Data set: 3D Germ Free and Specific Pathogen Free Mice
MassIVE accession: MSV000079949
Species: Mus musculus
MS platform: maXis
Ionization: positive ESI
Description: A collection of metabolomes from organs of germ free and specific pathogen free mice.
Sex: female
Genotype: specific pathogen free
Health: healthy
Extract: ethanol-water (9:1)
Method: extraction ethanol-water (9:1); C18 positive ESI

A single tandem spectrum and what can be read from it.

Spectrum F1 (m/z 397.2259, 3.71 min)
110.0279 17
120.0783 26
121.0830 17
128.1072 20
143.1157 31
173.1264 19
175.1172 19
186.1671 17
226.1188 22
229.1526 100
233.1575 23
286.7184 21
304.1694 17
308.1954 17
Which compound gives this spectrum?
Small ions: 128.1072 C7H14NO+.
